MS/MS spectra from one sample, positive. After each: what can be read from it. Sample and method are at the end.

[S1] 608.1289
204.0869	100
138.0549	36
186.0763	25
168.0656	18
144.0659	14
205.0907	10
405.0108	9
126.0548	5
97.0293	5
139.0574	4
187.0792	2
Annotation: Tentative composition C18H32N3O16P2+. RT = 0.8 min.
Fragment ions: 97.0293 C5H5O2+ | 126.0548 C6H8NO2+ | 138.0549 C7H8NO2+ | 144.0659 C6H10NO3+ | 168.0656 C8H10NO3+ | 186.0763 C8H12NO4+ | 204.0869 C8H14NO5+

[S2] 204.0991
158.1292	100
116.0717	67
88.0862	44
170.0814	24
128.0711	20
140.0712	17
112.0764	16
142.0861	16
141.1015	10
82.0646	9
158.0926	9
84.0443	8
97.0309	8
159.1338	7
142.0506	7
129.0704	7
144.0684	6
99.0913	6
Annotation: By mass alone: 116.0717 C5H10NO2+, 99.0913 C5H11N2+, 88.0862 C3H10N3+. RT = 0.8 min

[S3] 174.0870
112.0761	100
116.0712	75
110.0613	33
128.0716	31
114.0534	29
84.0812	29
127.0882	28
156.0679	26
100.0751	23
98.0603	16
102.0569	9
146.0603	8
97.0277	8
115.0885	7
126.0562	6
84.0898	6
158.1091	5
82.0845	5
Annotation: Tentative composition C6H12N3O3+. This spectrum alone may not be enough to confirm it. RT = 0.9 min

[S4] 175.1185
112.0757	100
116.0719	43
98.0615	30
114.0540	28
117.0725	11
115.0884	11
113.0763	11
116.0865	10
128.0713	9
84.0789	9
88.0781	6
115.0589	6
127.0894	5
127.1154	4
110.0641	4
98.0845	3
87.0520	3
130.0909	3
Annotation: By mass alone: 116.0719 C5H10NO2+. RT = 0.9 min

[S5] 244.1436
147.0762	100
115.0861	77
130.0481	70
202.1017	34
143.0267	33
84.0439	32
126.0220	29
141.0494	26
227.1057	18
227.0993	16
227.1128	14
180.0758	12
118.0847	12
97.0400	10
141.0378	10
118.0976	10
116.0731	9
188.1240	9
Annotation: By mass alone: 118.0976 C4H12N3O+, 115.0861 C5H11N2O+. RT = 0.9 min

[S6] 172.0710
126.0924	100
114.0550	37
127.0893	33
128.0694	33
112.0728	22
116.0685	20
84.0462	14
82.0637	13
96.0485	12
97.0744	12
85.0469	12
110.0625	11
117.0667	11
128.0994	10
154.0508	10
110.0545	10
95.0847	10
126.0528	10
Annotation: Not annotated. RT = 1.0 min

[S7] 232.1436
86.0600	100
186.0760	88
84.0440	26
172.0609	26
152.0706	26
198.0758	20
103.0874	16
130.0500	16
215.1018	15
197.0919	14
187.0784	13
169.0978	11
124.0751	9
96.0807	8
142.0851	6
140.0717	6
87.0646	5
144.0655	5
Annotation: By mass alone: 103.0874 C4H11N2O+, 86.0600 C4H8NO+. RT = 1.0 min

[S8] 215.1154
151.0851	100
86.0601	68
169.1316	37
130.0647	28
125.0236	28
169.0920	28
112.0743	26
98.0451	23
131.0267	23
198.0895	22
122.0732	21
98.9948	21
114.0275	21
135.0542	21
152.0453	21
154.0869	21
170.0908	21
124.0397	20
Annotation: Neutral losses: CH3NO to 170.0908. By mass alone: 86.0601 C4H8NO+. RT = 1.0 min

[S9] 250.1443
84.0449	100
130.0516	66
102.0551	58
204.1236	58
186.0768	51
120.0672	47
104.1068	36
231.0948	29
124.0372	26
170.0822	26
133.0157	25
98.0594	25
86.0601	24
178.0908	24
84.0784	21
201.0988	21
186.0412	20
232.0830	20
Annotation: Tentative formulas, best first: C14H20NO3+ (score 0.23, explains 51%). By mass alone: 104.1068 C5H14NO+, 102.0551 C4H8NO2+, 86.0601 C4H8NO+. Commonly read as 104.1068 (choline), though other structures fit. RT = 1.0 min

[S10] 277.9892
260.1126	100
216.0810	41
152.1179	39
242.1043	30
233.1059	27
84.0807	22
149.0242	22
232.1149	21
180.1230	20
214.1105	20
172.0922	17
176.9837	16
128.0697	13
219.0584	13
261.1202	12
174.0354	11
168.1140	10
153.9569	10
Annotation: No annotation. RT = 1.0 min

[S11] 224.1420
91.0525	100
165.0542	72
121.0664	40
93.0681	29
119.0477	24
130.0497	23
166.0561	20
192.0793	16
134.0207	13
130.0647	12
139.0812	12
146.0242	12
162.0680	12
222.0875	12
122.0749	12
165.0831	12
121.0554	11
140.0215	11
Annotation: Tentative formulas, best first: C11H18N3O2+ (score 0.17, explains 51%). RT = 1.0 min

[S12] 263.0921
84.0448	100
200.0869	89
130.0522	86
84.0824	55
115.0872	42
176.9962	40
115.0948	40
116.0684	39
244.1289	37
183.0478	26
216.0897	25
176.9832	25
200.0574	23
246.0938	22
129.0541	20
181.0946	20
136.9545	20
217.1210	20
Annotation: By mass alone: 115.0872 C5H11N2O+, 84.0824 C5H10N+. Commonly read as 84.0824 (lysine or pipecolate immonium), though other structures fit. RT = 1.1 min

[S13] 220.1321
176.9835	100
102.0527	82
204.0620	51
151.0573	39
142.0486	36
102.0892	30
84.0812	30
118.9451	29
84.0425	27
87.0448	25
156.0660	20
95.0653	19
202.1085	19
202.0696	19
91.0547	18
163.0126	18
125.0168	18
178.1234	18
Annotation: By mass alone: 87.0448 C4H7O2+, 84.0812 C5H10N+. Commonly read as 84.0812 (lysine or pipecolate immonium), though other structures fit. RT = 1.1 min

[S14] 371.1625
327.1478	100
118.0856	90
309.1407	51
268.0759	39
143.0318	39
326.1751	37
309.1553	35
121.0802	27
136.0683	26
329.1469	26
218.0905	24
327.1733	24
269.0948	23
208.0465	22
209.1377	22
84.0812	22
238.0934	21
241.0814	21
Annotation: Neutral losses: C2H2O to 329.1469. By mass alone: 118.0856 C5H12NO2+, 84.0812 C5H10N+. Commonly read as 84.0812 (lysine or pipecolate immonium), though other structures fit. RT = 1.1 min

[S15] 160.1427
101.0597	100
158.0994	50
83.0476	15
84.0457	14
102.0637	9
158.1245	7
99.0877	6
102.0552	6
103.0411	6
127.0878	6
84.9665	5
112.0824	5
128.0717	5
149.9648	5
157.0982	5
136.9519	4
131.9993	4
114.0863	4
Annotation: No annotation. RT = 1.2 min
